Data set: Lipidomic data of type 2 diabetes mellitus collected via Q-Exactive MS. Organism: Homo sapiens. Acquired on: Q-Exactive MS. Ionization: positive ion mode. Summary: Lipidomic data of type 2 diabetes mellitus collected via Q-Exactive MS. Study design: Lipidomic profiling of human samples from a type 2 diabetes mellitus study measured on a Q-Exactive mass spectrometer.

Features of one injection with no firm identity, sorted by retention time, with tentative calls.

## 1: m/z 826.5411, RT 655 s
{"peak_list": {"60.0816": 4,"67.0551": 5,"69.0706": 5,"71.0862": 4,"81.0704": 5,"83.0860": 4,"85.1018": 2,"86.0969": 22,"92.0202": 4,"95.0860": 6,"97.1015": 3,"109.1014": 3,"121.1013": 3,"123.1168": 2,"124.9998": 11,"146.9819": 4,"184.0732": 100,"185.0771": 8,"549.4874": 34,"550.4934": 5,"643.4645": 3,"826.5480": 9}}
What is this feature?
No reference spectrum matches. Formula: undetermined. By mass alone: 95.0860 C7H11+, 86.0969 C5H12N+, 81.0704 C6H9+.

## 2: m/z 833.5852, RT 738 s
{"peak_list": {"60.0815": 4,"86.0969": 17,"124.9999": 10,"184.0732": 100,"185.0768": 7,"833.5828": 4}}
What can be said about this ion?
A weak lead: PC 40:7, C48H82NO8P, [M+H]+. What was isolated is the M+1 isotope of that ion. (p = 0.52)

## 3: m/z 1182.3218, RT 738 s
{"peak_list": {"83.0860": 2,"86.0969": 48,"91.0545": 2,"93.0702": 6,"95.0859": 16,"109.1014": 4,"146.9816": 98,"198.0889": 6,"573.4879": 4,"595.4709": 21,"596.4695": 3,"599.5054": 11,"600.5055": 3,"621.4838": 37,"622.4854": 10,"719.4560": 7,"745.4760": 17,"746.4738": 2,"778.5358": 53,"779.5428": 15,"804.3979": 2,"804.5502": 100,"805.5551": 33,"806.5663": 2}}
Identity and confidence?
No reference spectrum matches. Formula: undetermined. By mass alone: 95.0859 C7H11+, 93.0702 C7H9+, 86.0969 C5H12N+. Often a marker: 86.0969 (leucine or isoleucine immonium); isomers are possible.

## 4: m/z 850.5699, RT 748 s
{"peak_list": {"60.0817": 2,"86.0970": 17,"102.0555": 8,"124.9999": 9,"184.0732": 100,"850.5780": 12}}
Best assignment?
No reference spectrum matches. Formula: undetermined. By mass alone: 102.0555 C4H8NO2+, 86.0970 C5H12N+.

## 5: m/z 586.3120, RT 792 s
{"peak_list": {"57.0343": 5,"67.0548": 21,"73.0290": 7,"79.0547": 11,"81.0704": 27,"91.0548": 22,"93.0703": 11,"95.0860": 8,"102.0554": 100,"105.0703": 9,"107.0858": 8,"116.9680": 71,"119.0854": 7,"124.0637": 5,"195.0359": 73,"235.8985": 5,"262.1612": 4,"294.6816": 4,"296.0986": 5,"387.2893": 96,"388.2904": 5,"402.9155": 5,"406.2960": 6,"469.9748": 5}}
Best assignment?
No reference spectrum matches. Formula: undetermined. By mass alone: 107.0858 C8H11+, 105.0703 C8H9+, 102.0554 C4H8NO2+, 95.0860 C7H11+, 93.0703 C7H9+, 91.0548 C7H7+, 81.0704 C6H9+, 79.0547 C6H7+, 73.0290 C3H5O2+, 67.0548 C5H7+. Often a marker: 91.0548 (benzyl or tropylium); isomers are possible.

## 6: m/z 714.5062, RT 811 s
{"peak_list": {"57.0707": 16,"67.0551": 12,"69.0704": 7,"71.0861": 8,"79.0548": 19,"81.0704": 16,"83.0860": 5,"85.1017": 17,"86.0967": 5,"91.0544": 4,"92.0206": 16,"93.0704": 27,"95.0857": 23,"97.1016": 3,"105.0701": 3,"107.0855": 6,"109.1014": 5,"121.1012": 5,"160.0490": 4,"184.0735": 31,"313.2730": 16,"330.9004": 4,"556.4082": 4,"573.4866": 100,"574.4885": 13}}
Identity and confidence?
Ion formula C39H73NO8P+; adduct and structure open. (p = 0.99).
Assigned peaks: m/z 184.0735 C5H15NO4P+; m/z 121.1012 C9H13+; m/z 109.1014 C8H13+; m/z 107.0855 C8H11+; m/z 95.0857 C7H11+; m/z 93.0704 C7H9+; m/z 91.0544 C7H7+; m/z 86.0967 C5H12N+; m/z 85.1017 C6H13+; m/z 83.0860 C6H11+; m/z 81.0704 C6H9+; m/z 79.0548 C6H7+; m/z 71.0861 C5H11+; m/z 69.0704 C5H9+; m/z 67.0551 C5H7+; m/z 57.0707 C4H9+

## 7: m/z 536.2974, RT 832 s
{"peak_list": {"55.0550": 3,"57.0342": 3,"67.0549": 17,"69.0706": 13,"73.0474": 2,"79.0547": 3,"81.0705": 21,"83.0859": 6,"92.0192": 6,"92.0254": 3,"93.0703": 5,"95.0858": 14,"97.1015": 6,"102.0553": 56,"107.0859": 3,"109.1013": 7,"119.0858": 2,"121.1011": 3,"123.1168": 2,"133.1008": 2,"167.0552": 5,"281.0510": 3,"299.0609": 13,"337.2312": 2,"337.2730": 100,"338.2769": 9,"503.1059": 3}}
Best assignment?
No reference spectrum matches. Candidate ion formulas, none certain: C28H46N3O3S2+ 0.13. By mass alone: 109.1013 C8H13+, 102.0553 C4H8NO2+, 97.1015 C7H13+, 95.0858 C7H11+, 93.0703 C7H9+, 83.0859 C6H11+, 81.0705 C6H9+, 69.0706 C5H9+, 67.0549 C5H7+.

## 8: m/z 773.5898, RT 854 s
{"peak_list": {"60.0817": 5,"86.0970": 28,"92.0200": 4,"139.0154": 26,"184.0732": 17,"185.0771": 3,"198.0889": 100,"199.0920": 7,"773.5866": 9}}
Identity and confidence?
Best ion formula, uncertain: C43H83NO8P+.

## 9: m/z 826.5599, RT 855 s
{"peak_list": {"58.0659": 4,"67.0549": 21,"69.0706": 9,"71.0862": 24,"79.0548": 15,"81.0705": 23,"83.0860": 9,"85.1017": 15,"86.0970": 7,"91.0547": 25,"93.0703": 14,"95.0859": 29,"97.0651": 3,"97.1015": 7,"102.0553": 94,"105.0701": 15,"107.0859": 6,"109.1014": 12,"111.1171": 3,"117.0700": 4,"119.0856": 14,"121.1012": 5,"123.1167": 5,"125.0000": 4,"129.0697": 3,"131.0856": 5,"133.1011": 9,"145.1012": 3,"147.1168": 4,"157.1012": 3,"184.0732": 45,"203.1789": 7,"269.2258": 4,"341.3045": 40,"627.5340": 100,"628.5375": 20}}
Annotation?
Ion formula C45H81NO10P+; adduct and structure open. (p = 0.92).
Assigned peaks: m/z 184.0732 C5H15NO4P+; m/z 147.1168 C11H15+; m/z 133.1011 C10H13+; m/z 131.0856 C10H11+; m/z 125.0000 C2H6O4P+; m/z 123.1167 C9H15+; m/z 121.1012 C9H13+; m/z 119.0856 C9H11+; m/z 117.0700 C9H9+; m/z 109.1014 C8H13+; m/z 107.0859 C8H11+; m/z 105.0701 C8H9+; m/z 102.0553 C4H8NO2+; m/z 97.1015 C7H13+; m/z 95.0859 C7H11+; m/z 93.0703 C7H9+; m/z 91.0547 C7H7+; m/z 86.0970 C5H12N+; m/z 85.1017 C6H13+; m/z 83.0860 C6H11+; m/z 81.0705 C6H9+; m/z 79.0548 C6H7+; m/z 71.0862 C5H11+; m/z 69.0706 C5H9+; m/z 67.0549 C5H7+

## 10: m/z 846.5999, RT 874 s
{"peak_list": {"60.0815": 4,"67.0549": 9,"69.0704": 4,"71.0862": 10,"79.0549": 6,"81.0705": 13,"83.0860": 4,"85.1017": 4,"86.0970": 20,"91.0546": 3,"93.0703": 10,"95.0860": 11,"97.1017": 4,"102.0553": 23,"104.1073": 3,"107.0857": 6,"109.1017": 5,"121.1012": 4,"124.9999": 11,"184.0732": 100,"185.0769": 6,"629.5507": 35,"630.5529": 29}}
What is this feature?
Best ion formula, uncertain: C49H85NO8P+. (p = 0.74).
Assigned peaks: m/z 629.5507 C41H73O4+; m/z 184.0732 C5H15NO4P+; m/z 124.9999 C2H6O4P+; m/z 121.1012 C9H13+; m/z 109.1017 C8H13+; m/z 107.0857 C8H11+; m/z 102.0553 C4H8NO2+; m/z 95.0860 C7H11+; m/z 93.0703 C7H9+; m/z 86.0970 C5H12N+; m/z 85.1017 C6H13+; m/z 81.0705 C6H9+; m/z 79.0549 C6H7+; m/z 71.0862 C5H11+; m/z 69.0704 C5H9+; m/z 67.0549 C5H7+

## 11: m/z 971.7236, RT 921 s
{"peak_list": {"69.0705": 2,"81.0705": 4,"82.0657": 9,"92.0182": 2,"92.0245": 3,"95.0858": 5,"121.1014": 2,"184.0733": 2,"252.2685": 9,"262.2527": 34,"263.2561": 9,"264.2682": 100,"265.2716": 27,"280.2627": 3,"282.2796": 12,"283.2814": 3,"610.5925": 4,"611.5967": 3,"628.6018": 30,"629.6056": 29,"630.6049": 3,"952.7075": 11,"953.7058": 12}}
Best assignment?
Ion formula C54H100NO13+; adduct and structure open. What was isolated is the M+1 isotope of that ion.

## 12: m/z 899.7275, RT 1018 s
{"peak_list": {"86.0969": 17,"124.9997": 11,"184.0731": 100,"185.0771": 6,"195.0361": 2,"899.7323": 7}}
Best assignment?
Probably PC 44:2, C52H100NO8P, as [M+H]+. What was isolated is the M+1 isotope of that ion. (p = 0.89)

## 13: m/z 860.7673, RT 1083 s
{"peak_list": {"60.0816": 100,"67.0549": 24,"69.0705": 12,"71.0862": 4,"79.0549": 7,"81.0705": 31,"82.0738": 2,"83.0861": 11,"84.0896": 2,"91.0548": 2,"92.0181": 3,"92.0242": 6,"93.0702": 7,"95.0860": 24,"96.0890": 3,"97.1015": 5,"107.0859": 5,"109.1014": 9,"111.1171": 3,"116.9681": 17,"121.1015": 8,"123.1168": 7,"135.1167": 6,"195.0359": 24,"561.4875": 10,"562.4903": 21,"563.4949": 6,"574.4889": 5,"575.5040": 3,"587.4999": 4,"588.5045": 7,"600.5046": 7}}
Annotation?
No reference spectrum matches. Formula: undetermined. By mass alone: 135.1167 C10H15+, 123.1168 C9H15+, 121.1015 C9H13+, 109.1014 C8H13+, 97.1015 C7H13+, 95.0860 C7H11+, 93.0702 C7H9+, 92.0242 C4H2N3+, 83.0861 C6H11+, 81.0705 C6H9+, 79.0549 C6H7+, 69.0705 C5H9+, 67.0549 C5H7+.

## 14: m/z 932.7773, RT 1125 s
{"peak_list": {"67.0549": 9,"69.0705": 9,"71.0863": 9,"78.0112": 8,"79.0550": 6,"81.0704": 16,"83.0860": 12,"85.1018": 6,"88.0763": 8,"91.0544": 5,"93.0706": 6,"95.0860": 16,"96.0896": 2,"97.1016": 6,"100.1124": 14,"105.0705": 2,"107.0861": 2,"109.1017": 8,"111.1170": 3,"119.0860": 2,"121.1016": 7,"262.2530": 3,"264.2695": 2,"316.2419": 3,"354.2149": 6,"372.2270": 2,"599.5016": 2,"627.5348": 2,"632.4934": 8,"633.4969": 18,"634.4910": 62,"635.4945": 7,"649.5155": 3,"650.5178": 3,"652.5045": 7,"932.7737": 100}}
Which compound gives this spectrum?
Best ion formula, uncertain: C59H104NaO6+. What was isolated is the M+1 isotope of that ion.

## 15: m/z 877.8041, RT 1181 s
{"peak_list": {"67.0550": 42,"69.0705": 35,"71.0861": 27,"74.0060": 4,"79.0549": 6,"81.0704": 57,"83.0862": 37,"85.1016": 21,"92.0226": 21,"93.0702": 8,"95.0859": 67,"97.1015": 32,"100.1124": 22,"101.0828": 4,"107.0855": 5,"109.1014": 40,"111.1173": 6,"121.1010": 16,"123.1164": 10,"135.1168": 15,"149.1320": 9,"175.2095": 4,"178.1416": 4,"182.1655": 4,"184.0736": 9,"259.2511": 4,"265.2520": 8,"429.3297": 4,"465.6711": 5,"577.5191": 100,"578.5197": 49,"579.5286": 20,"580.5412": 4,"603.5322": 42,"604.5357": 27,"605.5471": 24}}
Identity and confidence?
Ion formula C55H106NO6+; adduct and structure open. What was isolated is the M+1 isotope of that ion. (p = 0.95)
